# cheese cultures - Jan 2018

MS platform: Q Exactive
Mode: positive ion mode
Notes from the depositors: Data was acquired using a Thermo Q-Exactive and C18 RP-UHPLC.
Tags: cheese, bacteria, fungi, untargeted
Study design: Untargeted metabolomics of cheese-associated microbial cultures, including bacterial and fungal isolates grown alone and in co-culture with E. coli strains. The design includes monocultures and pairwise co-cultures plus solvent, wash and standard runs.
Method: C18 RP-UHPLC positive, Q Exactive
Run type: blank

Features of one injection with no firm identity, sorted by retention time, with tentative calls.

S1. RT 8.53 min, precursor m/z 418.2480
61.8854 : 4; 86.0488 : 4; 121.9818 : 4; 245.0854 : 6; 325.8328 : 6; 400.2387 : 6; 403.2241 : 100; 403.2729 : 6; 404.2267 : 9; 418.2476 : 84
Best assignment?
Best ion formula, uncertain: C26H32N3O2+. Estimated probability 0.54.
Peaks:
m/z 400.2387 C26H30N3O+
m/z 418.2476 C26H32N3O2+ precursor

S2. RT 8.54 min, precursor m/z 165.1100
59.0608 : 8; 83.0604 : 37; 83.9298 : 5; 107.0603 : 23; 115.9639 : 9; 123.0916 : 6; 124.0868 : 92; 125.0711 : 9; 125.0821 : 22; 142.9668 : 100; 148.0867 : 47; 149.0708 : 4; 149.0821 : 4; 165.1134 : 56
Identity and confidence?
No confident formula. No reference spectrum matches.

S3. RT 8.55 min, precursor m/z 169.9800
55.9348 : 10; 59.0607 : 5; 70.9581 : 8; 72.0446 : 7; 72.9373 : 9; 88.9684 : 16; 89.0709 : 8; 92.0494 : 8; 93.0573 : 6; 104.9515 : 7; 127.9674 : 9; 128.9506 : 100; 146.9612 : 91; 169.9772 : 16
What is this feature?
Reads as inorganic or metal-containing ion. Estimated probability 0.80.

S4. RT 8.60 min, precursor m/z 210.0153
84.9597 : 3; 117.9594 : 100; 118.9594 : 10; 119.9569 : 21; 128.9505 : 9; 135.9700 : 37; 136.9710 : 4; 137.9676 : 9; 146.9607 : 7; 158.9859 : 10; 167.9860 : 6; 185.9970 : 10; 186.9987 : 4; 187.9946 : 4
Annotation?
Reads as inorganic or metal-containing ion. Estimated probability 0.80.

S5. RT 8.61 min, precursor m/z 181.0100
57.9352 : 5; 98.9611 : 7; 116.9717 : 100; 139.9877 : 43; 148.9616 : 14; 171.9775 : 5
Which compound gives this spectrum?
Reads as inorganic or metal-containing ion. Estimated probability 0.80.

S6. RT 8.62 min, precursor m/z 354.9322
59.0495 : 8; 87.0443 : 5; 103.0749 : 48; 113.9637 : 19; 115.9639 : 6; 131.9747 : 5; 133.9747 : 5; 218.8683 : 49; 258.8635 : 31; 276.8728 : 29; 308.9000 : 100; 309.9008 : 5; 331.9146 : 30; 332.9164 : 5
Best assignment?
Reads as inorganic or metal-containing ion. Estimated probability 0.80.

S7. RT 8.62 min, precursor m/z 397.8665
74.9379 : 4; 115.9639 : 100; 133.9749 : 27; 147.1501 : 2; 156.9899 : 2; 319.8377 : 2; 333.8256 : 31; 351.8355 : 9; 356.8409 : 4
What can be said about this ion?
Reads as inorganic or metal-containing ion. Estimated probability 0.80.

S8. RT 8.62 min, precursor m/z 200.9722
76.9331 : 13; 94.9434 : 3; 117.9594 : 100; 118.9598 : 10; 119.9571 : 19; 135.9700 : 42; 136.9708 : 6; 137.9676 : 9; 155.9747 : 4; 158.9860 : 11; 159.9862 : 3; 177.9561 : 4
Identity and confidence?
Reads as inorganic or metal-containing ion. Estimated probability 0.80.
